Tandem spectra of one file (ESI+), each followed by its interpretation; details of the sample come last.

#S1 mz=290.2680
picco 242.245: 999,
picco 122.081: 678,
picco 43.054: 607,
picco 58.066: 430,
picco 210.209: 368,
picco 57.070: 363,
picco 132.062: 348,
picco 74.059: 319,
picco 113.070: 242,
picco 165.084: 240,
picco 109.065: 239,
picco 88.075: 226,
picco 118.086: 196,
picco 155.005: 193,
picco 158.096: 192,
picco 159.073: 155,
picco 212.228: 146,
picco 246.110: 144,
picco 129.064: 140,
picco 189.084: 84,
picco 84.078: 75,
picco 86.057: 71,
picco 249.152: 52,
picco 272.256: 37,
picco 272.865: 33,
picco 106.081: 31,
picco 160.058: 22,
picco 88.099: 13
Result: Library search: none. No formula scored well. Low-mass fragments fit 122.081 C4H12NO3+, 118.086 C5H12NO2+, 88.075 C4H10NO+, 74.059 C3H8NO+, 58.066 C3H8N+, 57.070 C4H9+, 43.054 C3H7+.

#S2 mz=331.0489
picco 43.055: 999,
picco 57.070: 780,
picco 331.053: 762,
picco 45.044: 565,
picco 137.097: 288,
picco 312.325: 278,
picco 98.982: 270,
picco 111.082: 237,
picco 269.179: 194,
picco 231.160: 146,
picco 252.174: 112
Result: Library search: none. No formula scored well. Low-mass fragments fit 57.070 C4H9+, 43.055 C3H7+.

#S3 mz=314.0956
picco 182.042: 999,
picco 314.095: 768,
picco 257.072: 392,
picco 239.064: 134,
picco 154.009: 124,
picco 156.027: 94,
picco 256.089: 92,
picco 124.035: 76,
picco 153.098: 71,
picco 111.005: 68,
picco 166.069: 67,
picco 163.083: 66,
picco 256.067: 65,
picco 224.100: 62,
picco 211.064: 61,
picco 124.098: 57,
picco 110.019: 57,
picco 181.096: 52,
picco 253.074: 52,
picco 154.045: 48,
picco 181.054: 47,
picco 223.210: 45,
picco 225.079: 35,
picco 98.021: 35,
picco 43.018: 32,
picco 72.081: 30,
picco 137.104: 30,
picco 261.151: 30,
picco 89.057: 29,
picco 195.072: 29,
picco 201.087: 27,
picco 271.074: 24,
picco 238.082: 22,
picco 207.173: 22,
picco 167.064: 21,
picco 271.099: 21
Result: Tentatively NC(=O)CN(CCN(CC(=O)O)CC(=O)O)CC(=O)O (C10H17N3O7, [M+Na]+). Class: Carboxylic acids and derivatives.
Assigned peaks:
  111.005: C3H4NaO3+
  156.027: C4H7NNaO4+
  163.083: C7H12N2NaO+
  181.096: C9H13N2O2+
  182.042: C6H9NNaO4+
  224.100: C8H15N3NaO3+ (loss of C2H2O4)
  239.064: C8H12N2NaO5+ (loss of C2H5NO2)
  256.089: C8H15N3NaO5+ (loss of C2H2O2)
  314.095: C10H17N3NaO7+ precursor
Chance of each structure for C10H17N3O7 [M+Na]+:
  51% NC(=O)CN(CCN(CC(=O)O)CC(=O)O)CC(=O)O
  4% O=C(O)CNC(=O)CNCCN(CC(=O)O)CC(=O)O (in silico)
  45% other

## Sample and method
Sample origin: Homo sapiens
MS platform: 6545 Q-TOF LC/MS
Title: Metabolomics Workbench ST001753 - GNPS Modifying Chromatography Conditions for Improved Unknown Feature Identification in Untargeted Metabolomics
Keywords: GNPS
